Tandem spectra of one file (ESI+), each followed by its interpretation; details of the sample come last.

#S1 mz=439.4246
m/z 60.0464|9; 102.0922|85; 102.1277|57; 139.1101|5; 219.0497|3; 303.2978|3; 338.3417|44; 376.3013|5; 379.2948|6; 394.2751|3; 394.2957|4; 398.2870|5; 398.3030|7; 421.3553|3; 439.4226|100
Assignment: By mass alone: 102.1277 C6H16N+, 102.0922 C5H12NO+. Tentative formulas, best first: C27H55N2O2+ (score 0.40, explains 46%). RT 276 s.

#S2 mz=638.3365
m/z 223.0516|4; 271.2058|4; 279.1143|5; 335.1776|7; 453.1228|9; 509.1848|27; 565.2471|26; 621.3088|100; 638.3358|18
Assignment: Tentative composition C33H54NO7P2+. (p = 0.59). RT 276 s.
Candidates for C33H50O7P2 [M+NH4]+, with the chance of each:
- CC(C)(C)c1ccc(OP2OCC3(CO2)COP(=O)(Oc2ccc(C(C)(C)C)cc2C(C)(C)C)OC3)c(C(C)(C)C)c1 39%
- something else 61%
Fragment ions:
- 223.0516 = C11H12O3P+
- 271.2058 = C19H27O+
- 279.1143 = C15H20O3P+
- 453.1228 = C21H27O7P2+
- 509.1848 = C25H35O7P2+
- 565.2471 = C29H43O7P2+ loss of C4H11N
- 621.3088 = C33H51O7P2+ loss of NH3
- 638.3358 = C33H54NO7P2+ precursor

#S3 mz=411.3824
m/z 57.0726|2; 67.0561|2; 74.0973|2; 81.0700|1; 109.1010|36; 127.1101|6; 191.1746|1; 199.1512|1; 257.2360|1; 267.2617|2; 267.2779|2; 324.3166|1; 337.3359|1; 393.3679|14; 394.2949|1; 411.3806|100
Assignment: The ion is C26H51O3+. Likely class: Fatty Acyls. This scan alone may not settle the call. (p = 0.98). RT 278 s.
Fragment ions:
- 109.1010 = C8H13+
- 411.3806 = C26H51O3+ precursor

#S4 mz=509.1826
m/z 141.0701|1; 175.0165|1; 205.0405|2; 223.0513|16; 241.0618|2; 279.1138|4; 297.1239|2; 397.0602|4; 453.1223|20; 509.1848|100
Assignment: Likely metal adduct ion. (p = 0.66). RT 285 s.

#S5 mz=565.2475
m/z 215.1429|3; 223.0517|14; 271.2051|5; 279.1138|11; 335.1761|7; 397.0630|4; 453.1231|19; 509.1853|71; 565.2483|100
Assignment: Tentative composition C29H43O7P2+. (p = 0.58). RT 286 s.
Fragment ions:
- 215.1429 = C15H19O+
- 223.0517 = C11H12O3P+
- 271.2051 = C19H27O+
- 279.1138 = C15H20O3P+
- 453.1231 = C21H27O7P2+
- 509.1853 = C25H35O7P2+ loss of C4H8
- 565.2483 = C29H43O7P2+ precursor

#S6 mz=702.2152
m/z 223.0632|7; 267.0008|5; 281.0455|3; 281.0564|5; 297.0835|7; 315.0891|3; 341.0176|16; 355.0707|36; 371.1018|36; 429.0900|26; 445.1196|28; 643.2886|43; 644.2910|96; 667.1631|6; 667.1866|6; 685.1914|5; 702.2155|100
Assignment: Likely siloxane background ion. (p = 0.95). RT 287 s.

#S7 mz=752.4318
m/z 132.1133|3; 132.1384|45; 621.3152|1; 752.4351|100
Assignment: By mass alone: 132.1384 C7H18NO+, 132.1133 C5H14N3O+. Tentative formulas, best first: C38H62N3O12+ (score 0.26, explains 81%). RT 287 s.

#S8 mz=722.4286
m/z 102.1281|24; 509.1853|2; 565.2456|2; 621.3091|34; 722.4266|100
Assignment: By mass alone: 102.1281 C6H16N+. Tentative formulas, best first: C35H64NO14+ (score 0.13, explains 94%). RT 289 s.

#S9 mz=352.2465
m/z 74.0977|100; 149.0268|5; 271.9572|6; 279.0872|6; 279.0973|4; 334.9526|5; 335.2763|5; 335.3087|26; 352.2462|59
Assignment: Tentative composition C20H34NO4+. This scan alone may not settle the call. RT 293 s.

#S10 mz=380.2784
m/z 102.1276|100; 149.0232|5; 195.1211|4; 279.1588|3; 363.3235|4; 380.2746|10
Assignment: Tentative formulas, best first: C22H38NO4+ (score 0.65, explains 65%). If C22H38NO4+: assigned ions: 149.0232 C8H5O3+, 102.1276 C6H16N+. RT 294 s.

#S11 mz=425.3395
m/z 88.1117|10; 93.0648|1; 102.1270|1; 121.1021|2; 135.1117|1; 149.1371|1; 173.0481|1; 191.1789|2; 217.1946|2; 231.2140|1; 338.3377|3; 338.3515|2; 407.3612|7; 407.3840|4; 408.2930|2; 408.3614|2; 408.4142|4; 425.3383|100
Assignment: By mass alone: 102.1270 C6H16N+, 88.1117 C5H14N+. RT 294 s.

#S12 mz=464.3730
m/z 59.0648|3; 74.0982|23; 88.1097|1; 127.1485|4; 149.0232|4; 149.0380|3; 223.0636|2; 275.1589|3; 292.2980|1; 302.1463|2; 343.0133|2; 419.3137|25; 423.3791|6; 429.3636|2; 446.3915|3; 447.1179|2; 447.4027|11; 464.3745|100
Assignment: Tentative composition C28H50NO4+. RT 294 s.

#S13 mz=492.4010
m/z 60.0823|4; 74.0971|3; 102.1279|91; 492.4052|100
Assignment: Tentative composition C30H54NO4+. (p = 0.81). RT 295 s.

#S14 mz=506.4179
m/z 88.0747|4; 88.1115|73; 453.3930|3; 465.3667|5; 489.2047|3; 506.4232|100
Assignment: Tentative formulas, best first: C31H56NO4+ (score 0.59, explains 62%). If C31H56NO4+: main product ions: 453.3930 C28H53O4+, 88.1115 C5H14N+, 88.0747 C4H10NO+. RT 295 s.

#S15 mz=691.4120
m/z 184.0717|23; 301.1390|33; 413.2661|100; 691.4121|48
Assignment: Tentative composition C40H60NaO8+. This scan alone may not settle the call. (p = 0.68). RT 295 s.

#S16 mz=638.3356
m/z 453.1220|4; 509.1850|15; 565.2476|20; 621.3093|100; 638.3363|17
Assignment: Tentative composition C33H54NO7P2+. (p = 0.59). RT 297 s.
Candidates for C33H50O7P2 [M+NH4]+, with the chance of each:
- CC(C)(C)c1ccc(OP2OCC3(CO2)COP(=O)(Oc2ccc(C(C)(C)C)cc2C(C)(C)C)OC3)c(C(C)(C)C)c1 39%
- something else 61%
Fragment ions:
- 509.1850 = C25H35O7P2+
- 565.2476 = C29H43O7P2+ loss of C4H11N
- 621.3093 = C33H51O7P2+ loss of NH3
- 638.3363 = C33H54NO7P2+ precursor

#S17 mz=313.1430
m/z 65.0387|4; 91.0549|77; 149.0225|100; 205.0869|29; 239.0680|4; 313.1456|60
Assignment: Tentative formulas, best first: C19H21O4+ (score 0.89, explains 53%). If right, neutral C19H20O4, [M+H]+. If C19H21O4+: peaks explained: 205.0869 C12H13O3+, 149.0225 C8H5O3+, 91.0549 C7H7+, 65.0387 C5H5+. RT 301 s.

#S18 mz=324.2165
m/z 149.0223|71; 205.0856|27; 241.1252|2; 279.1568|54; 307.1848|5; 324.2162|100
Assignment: Tentative composition C18H30NO4+. This spectrum alone may not be enough to confirm it. RT 301 s.

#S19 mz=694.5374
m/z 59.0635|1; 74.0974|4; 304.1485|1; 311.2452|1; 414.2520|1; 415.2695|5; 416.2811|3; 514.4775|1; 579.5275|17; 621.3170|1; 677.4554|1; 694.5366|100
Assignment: The ion is C37H77NO8P+. This scan alone may not settle the call. RT 305 s.

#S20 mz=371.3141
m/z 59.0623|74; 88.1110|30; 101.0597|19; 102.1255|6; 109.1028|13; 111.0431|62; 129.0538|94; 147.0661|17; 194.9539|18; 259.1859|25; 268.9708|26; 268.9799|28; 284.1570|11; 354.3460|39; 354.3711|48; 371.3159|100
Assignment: Tentative composition C22H43O4+. This scan alone may not settle the call. RT 306 s.

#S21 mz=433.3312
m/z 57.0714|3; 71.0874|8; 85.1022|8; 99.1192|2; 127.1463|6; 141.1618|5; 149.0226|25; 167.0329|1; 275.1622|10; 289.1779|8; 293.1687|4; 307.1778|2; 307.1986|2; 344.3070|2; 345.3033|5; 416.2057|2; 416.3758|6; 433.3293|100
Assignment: The ion is C27H45O4+. This scan alone may not settle the call. RT 307 s.

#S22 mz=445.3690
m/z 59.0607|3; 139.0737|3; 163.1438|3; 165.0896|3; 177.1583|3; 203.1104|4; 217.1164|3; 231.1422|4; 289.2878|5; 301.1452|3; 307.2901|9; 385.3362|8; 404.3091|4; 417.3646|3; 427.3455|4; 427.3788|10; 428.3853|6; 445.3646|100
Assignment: Tentative composition C29H49O3+. This scan alone may not settle the call. RT 307 s.

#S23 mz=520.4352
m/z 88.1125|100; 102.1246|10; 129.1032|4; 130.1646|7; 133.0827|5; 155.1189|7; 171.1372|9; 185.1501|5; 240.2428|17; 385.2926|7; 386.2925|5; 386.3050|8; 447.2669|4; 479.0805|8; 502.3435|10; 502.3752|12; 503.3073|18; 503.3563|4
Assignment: By mass alone: 88.1125 C5H14N+. Tentative formulas, best first: C32H58NO4+ (score 0.10, explains 27%). RT 308 s.

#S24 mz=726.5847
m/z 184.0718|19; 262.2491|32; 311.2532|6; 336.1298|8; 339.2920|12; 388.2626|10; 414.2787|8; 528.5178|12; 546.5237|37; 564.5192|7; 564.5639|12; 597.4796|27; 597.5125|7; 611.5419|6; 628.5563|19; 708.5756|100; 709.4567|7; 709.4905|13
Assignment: Likely formula C42H79NO8 ([M+H]+, ion C42H80NO8+). Likely class: Sphingolipids. (p = 0.88). RT 309 s.
Fragment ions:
- 184.0718 = C9H12O4+•
- 339.2920 = C24H37N+•
- 388.2626 = C27H34NO+
- 546.5237 = C36H68NO2+
- 564.5639 = C41H72+•
- 611.5419 = C41H71O3+
- 708.5756 = C42H78NO7+ loss of H2O

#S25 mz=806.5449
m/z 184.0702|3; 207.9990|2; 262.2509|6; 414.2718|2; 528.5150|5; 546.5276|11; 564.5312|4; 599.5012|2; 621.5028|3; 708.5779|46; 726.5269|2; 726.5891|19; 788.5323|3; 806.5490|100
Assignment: A weak lead: SHexCer 36:2;O2, C42H79NO11S, [M+H]+. (p = 0.52). RT 310 s.
Fragment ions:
- 599.5012 = C39H67O4+
- 708.5779 = C42H78NO7+ loss of H2O4S
- 726.5891 = C42H80NO8+ loss of SO3
- 788.5323 = C42H78NO10S+ loss of H2O
- 806.5490 = C42H80NO11S+ precursor

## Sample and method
Species: Mus musculus
Study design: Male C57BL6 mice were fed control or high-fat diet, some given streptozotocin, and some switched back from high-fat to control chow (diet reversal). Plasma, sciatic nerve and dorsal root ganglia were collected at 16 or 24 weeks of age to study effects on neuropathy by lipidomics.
Strain: C57BL/6
Time: 24 weeks of age
Material: sciatic nerve
Treatment: high-fat diet
Title: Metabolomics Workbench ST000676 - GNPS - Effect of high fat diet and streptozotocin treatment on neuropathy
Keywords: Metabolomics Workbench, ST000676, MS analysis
